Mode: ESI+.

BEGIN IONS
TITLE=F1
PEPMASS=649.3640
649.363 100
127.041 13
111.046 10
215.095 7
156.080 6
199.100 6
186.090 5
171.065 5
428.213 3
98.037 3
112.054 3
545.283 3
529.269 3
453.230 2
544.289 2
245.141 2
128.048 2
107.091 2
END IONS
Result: Unassigned. RT = 8.2 min

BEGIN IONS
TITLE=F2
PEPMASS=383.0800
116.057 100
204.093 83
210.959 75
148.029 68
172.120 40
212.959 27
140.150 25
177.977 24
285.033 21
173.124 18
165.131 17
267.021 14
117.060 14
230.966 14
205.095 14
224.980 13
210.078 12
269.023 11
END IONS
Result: Fragments with one fitting formula: 172.120 C6H14N5O+. RT = 7.9 min

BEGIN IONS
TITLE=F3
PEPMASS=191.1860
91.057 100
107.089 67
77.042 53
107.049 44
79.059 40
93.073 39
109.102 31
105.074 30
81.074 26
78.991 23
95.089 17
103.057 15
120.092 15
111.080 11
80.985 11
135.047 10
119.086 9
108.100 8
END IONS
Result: Unassigned. RT = 6.8 min

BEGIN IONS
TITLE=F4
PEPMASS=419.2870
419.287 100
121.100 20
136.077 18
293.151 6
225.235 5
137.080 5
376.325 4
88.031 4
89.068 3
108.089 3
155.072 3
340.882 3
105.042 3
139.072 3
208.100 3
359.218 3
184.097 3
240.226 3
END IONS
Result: Fragments with one fitting formula: 155.072 C8H11O3+, 136.077 C8H10NO+. RT = 7.1 min

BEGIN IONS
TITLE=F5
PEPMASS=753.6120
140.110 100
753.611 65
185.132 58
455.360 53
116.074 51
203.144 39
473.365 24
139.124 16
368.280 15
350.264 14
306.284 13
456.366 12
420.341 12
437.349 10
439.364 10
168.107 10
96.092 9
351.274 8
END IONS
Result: Fragments with one fitting formula: 139.124 C8H15N2+. RT = 8.6 min

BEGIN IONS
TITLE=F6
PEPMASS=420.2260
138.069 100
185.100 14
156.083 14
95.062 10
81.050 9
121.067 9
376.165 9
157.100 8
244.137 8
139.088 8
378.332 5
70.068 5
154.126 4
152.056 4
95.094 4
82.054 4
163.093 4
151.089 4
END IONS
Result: Fragments with one fitting formula: 139.088 C7H11N2O+, 95.062 C5H7N2+. RT = 9.1 min

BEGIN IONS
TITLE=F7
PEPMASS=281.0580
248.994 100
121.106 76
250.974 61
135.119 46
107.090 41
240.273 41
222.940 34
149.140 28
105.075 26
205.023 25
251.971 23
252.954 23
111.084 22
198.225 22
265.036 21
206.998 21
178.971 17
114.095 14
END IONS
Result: Not annotated. RT = 9.4 min

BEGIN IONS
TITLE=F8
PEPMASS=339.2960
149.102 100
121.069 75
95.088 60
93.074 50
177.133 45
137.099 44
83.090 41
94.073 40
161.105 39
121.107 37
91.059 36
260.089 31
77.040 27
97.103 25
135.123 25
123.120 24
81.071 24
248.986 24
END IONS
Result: Fragments with one fitting formula: 81.071 C6H9+. RT = 9.5 min

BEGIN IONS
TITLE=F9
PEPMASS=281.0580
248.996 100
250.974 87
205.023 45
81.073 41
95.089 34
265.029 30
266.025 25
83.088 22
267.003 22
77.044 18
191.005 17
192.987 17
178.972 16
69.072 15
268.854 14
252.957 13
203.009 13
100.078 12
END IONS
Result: Precursor loses C6H6 to 203.009. RT = 9.3 min

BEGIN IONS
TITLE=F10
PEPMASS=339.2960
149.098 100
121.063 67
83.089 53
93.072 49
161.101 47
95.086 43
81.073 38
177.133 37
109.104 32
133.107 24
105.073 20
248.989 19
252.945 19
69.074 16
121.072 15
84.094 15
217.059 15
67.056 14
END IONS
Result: Fragments with one fitting formula: 95.086 C7H11+. RT = 9.5 min

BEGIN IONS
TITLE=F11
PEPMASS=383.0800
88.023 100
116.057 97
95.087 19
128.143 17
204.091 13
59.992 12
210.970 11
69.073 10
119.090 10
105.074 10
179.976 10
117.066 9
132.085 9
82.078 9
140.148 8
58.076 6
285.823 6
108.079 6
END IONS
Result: Fragments with one fitting formula: 117.066 C4H9N2O2+, 95.087 C7H11+. RT = 8.0 min

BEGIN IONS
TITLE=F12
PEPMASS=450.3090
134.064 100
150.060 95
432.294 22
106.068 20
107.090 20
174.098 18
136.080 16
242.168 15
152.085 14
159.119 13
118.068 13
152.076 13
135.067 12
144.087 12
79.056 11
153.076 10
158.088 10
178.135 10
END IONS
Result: No annotation. RT = 6.7 min

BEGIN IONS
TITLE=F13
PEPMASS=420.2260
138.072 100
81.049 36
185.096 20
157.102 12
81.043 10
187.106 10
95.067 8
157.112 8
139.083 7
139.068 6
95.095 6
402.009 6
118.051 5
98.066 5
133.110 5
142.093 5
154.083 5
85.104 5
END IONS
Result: Fragments with one fitting formula: 157.102 C12H13+, 118.051 C4H8NO3+. RT = 9.1 min

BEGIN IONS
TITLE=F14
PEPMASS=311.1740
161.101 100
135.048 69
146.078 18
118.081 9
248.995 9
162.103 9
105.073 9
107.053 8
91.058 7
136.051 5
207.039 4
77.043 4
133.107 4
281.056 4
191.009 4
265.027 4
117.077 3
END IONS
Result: Ion formula probably C14H23N4O4+. The call may need more than this one scan. Much of the strong signal is not assigned to this ion. RT = 9.4 min

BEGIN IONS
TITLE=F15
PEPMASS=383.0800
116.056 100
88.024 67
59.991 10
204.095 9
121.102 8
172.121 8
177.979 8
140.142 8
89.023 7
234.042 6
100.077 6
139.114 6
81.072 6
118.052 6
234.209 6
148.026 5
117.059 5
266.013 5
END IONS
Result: Fragments with one fitting formula: 121.102 C9H13+, 89.023 C3H5O3+. RT = 8.0 min

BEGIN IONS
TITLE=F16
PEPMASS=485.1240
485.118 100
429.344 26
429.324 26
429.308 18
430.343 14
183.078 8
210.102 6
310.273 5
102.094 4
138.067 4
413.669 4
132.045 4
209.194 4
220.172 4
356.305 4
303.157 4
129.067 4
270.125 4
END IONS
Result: Fragments with one fitting formula: 138.067 C6H8N3O+. RT = 8.7 min

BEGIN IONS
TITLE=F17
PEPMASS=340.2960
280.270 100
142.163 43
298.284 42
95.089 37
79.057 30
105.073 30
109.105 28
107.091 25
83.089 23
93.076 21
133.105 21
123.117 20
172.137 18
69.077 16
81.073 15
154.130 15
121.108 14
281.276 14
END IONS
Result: Precursor loses C2H2O to 298.284. Fragments with one fitting formula: 123.117 C9H15+. RT = 7.9 min

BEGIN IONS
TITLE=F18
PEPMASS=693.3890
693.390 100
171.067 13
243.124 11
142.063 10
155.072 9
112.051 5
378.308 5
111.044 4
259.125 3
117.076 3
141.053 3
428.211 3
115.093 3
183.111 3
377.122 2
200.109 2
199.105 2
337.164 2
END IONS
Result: Fragments with one fitting formula: 112.051 C4H6N3O+. RT = 8.2 min

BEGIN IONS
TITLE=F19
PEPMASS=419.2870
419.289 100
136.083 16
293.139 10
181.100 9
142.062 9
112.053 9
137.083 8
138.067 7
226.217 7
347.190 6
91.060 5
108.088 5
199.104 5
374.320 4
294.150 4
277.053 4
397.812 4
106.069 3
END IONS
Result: Fragments with one fitting formula: 142.062 C5H8N3O2+. RT = 7.1 min

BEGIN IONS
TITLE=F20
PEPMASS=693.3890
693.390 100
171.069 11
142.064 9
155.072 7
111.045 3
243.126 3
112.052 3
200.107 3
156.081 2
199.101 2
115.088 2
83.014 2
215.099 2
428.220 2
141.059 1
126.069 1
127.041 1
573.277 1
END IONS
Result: Fragments with one fitting formula: 155.072 C8H11O3+, 127.041 C6H7O3+, 115.088 C5H11N2O+, 111.045 C6H7O2+. RT = 8.3 min

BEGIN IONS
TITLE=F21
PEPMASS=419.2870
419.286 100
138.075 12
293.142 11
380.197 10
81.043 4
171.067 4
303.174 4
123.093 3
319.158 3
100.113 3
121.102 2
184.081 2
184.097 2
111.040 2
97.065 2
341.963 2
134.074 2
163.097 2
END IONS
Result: Fragments with one fitting formula: 123.093 C7H11N2+, 121.102 C9H13+, 100.113 C6H14N+. RT = 7.0 min

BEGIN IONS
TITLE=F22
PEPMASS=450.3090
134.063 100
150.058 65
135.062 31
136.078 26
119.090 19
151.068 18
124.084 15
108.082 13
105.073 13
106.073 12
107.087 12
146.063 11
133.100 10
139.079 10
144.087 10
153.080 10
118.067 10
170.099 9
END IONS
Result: Fragments with one fitting formula: 108.082 C7H10N+. RT = 6.7 min

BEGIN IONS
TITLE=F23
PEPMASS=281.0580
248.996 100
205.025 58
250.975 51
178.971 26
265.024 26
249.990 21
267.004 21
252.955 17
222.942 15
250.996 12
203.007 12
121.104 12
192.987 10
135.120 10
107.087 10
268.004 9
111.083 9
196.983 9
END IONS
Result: Fragments with one fitting formula: 107.087 C8H11+. RT = 9.4 min

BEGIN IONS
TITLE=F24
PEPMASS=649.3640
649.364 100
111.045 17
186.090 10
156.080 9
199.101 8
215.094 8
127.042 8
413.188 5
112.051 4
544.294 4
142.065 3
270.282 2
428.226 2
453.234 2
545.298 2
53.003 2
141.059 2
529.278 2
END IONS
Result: Fragments with one fitting formula: 112.051 C4H6N3O+, 111.045 C6H7O2+. RT = 8.2 min

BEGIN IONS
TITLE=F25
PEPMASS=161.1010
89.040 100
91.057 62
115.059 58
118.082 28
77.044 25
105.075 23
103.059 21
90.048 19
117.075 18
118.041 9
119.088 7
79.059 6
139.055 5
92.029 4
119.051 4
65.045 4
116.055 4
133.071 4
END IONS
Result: Ion formula probably C8H17OS+. Much of the strong signal is not assigned to this ion. RT = 9.3 min

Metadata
Organism or sample type: Burkholderia glumae
MS platform: Xevo G2 Q-Tof
Preparation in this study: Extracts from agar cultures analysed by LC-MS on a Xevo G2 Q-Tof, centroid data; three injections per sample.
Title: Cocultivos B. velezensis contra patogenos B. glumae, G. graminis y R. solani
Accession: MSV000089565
